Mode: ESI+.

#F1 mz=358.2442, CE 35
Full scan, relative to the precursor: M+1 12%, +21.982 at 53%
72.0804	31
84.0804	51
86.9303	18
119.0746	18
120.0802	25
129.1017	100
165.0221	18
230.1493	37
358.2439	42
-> Formula: undetermined. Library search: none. It comes off at 671 s.

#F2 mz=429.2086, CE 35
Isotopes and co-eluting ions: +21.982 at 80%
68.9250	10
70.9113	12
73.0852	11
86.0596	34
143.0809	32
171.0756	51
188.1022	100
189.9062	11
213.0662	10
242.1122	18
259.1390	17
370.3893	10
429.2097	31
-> Formula: undetermined. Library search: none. It comes off at 663 s.

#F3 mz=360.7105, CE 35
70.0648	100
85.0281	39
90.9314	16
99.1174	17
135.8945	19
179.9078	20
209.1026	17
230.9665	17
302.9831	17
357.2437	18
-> Formula: undetermined. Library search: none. It comes off at 670 s.

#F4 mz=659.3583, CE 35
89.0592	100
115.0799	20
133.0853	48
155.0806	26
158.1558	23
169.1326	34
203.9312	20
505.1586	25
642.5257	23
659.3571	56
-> Formula: undetermined. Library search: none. The spectrum may be mixed. It comes off at 668 s.

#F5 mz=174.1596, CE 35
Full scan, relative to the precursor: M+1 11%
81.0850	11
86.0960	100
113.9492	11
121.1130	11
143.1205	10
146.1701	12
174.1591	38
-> Tentative composition C8H20N3O+. Estimated probability 0.51. It comes off at 662 s.
Peak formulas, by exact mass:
- 86.0960: C5H12N+ (C3H8N2O lost)
- 174.1591: C8H20N3O+ precursor

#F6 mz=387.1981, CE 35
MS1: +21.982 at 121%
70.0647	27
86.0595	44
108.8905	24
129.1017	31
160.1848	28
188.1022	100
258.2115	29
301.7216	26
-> Formula: undetermined. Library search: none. It comes off at 659 s.

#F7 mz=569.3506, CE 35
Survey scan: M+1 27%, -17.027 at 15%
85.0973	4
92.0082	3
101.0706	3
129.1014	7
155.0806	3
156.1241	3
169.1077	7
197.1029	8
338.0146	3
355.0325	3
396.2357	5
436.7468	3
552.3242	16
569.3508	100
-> Precursor loses NH3 to 552.3242. Formula: undetermined. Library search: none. It comes off at 663 s.

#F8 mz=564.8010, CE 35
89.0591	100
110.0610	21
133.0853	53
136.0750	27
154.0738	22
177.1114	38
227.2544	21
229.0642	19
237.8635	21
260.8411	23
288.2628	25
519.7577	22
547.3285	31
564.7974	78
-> Formula: undetermined. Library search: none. The spectrum may be mixed. It comes off at 666 s.

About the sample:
Organism or sample type: Homo sapiens
Mass spectrometer: Obitrap ID-X Tribrid
Material: tibial bone
Decomposition stage: Skeletonised
Time: 834 days post-mortem
Method: HILIC, positive ESI, metabolomics
Clinical group: deceased body donor
Dataset: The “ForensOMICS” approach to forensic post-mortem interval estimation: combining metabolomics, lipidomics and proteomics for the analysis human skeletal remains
